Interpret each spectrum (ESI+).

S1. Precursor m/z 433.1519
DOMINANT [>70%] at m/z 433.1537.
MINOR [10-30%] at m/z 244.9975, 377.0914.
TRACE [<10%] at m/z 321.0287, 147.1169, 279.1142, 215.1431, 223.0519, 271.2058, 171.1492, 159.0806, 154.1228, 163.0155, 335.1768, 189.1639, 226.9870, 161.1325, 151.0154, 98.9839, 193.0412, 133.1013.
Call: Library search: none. No formula scored well. Mass differences fit C4H8 to 377.0914. Small ions: 171.1492 C9H19N2O+, 161.1325 C12H17+, 154.1228 C9H16NO+, 147.1169 C11H15+. RT = 20.4 min

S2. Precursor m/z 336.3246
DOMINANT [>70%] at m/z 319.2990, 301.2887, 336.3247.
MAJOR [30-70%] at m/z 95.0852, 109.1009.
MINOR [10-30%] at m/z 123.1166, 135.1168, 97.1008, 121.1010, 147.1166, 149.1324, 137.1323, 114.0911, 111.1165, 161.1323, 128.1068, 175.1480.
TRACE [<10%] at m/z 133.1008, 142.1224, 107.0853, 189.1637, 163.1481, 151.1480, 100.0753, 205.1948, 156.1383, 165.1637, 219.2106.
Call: Tentatively the lipid FA 22:2 amide (C22H41NO, [M+H]+). RT = 20.8 min.
Peak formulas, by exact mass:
  m/z 95.0852 C7H11+
  m/z 97.1008 C7H13+
  m/z 100.0753 C5H10NO+
  m/z 107.0853 C8H11+
  m/z 109.1009 C8H13+
  m/z 111.1165 C8H15+
  m/z 114.0911 C6H12NO+
  m/z 121.1010 C9H13+
  m/z 123.1166 C9H15+
  m/z 128.1068 C7H14NO+
  m/z 133.1008 C10H13+
  m/z 135.1168 C10H15+
  m/z 137.1323 C10H17+ (loss of C12H25NO)
  m/z 142.1224 C8H16NO+ (loss of C14H26)
  m/z 147.1166 C11H15+ (loss of C11H27NO)
  m/z 149.1324 C11H17+ (loss of C11H25NO)
  m/z 151.1480 C11H19+ (loss of C11H23NO)
  m/z 156.1383 C9H18NO+ (loss of C13H24)
  m/z 161.1323 C12H17+ (loss of C10H25NO)
  m/z 163.1481 C12H19+ (loss of C10H23NO)
  m/z 165.1637 C12H21+ (loss of C10H21NO)
  m/z 175.1480 C13H19+ (loss of C9H23NO)
  m/z 205.1948 C15H25+ (loss of C7H17NO)
  m/z 219.2106 C16H27+ (loss of C6H15NO)
  m/z 301.2887 C22H37+ (loss of H2O + NH3)
  m/z 319.2990 C22H39O+ (loss of NH3)
  m/z 336.3247 precursor

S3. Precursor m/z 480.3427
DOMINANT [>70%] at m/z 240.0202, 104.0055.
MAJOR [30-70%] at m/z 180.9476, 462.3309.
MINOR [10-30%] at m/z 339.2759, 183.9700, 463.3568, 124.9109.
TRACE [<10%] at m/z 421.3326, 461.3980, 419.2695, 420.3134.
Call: Tentative composition C24H51NO6P+. This scan alone may not settle the call. RT = 21.0 min

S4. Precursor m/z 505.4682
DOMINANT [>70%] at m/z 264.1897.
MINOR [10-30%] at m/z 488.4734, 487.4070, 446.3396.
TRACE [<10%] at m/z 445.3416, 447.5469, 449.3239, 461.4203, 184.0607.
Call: Tentative composition C30H62N2NaO2+. Another ion of the same compound would help confirm this. RT = 20.6 min

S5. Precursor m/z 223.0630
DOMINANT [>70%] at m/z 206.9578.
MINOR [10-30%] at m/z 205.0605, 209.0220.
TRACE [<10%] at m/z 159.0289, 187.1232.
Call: Likely siloxane background ion. This scan alone may not settle the call. RT = 20.9 min

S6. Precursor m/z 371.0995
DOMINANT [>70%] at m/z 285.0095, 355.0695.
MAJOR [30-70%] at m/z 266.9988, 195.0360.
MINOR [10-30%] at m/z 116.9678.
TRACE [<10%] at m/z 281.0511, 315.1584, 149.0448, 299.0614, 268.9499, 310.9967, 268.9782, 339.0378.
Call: Likely siloxane background ion. RT = 20.2 min

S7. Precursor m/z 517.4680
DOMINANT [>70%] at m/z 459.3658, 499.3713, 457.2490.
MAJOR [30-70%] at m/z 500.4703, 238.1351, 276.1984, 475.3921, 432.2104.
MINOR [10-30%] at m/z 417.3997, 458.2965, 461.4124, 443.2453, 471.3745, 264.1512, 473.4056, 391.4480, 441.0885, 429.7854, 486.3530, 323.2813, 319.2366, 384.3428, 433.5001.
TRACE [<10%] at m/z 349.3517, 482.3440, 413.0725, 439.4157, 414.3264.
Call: Tentative composition C31H62N2NaO2+. Another ion of the same compound would help confirm this. RT = 20.3 min

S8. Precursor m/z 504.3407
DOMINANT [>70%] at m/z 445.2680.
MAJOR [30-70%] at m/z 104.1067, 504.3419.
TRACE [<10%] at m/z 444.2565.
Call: Ion C24H52NNaO6P+, likely [M+Na]+ of C24H52NO6P; structure open. RT = 20.8 min.
Peak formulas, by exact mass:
  m/z 104.1067 C5H14NO+
  m/z 445.2680 C21H43NaO6P+ (loss of C3H9N)
  m/z 504.3419 precursor

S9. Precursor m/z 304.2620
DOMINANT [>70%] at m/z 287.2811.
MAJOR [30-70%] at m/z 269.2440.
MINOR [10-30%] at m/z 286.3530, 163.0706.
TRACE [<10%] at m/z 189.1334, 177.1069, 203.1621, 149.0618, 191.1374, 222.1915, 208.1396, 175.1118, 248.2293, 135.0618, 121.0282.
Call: Tentative composition C20H34NO+. Much of the strong signal is not assigned to this ion. RT = 20.7 min

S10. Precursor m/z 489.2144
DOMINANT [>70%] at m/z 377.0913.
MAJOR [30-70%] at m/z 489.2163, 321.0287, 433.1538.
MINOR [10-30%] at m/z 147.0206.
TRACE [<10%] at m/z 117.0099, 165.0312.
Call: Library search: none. Candidate ion formulas, none certain: C23H39O7P2+, score 0.37; C28H35NaO4P+, score 0.09. Mass differences fit C4H8 to 433.1538. RT = 20.5 min

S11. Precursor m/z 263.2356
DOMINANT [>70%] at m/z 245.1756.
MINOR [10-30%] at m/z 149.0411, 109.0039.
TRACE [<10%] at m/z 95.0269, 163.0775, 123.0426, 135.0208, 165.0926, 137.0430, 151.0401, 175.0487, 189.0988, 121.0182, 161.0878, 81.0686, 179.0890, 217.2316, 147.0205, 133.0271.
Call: Composition C18H31O+; not identified further. This scan alone may not settle the call. Much of the strong signal is not assigned to this ion. RT = 20.9 min

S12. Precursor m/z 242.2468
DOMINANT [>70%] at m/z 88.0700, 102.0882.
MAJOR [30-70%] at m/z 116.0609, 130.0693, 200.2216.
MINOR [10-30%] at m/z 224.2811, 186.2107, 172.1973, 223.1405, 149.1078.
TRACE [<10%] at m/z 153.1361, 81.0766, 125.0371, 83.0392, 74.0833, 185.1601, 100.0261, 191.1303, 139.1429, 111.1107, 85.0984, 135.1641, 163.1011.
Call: Tentative composition C15H32NO+. This scan alone may not settle the call. Much of the strong signal is not assigned to this ion. RT = 20.7 min

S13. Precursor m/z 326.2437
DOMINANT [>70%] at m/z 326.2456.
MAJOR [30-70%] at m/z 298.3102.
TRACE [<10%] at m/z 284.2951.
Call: Composition C20H33NNaO+; not identified further. Another ion of the same compound would help confirm this. RT = 20.8 min

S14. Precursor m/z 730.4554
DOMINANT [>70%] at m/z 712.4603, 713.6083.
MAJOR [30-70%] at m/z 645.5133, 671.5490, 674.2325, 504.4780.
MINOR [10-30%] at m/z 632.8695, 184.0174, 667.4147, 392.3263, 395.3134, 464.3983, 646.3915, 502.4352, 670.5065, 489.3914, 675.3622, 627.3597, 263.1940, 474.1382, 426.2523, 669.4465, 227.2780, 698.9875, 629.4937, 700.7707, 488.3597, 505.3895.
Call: Tentative composition C40H70Cl2NO6+. Another ion of the same compound would help confirm this. RT = 20.9 min

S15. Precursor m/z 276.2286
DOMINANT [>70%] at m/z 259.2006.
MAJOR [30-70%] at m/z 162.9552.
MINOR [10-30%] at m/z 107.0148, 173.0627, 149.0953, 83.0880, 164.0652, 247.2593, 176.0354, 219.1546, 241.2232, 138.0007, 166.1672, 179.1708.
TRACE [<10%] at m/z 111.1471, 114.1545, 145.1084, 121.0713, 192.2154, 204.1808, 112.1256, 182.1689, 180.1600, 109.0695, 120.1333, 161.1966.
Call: Tentative composition C16H31NNaO+. Another ion of the same compound would help confirm this. Much of the strong signal is not assigned to this ion. RT = 20.5 min

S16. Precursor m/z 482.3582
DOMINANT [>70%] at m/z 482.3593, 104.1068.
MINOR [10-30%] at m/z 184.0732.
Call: Probably LPC O-16:0, C24H52NO6P, as [M+H]+. RT = 20.9 min.
Peak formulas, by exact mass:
  m/z 104.1068 C5H14NO+
  m/z 184.0732 C5H15NO4P+
  m/z 482.3593 precursor

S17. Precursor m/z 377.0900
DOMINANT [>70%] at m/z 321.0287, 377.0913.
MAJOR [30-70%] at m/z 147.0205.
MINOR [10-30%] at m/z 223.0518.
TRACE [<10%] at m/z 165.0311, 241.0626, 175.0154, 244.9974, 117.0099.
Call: Likely metal adduct ion. RT = 20.5 min

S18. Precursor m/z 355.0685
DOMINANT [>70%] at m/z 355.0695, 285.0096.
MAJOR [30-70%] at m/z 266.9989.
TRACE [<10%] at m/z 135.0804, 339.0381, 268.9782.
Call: Likely siloxane background ion. RT = 20.2 min

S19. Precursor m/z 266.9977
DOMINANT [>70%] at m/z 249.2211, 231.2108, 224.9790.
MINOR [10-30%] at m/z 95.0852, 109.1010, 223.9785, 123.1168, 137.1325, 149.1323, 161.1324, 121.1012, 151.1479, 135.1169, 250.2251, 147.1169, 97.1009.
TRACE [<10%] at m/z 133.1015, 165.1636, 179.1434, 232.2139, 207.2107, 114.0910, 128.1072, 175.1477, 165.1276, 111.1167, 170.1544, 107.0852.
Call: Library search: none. No formula scored well. RT = 20.4 min

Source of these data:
Organism or sample type: Homo sapiens
Instrument: LTQ Orbitrap Velos
This injection: method: lipidomics, positive mode; treatment: mock infection; time: 3 hours; material: Calu-3 2B4 cells
Data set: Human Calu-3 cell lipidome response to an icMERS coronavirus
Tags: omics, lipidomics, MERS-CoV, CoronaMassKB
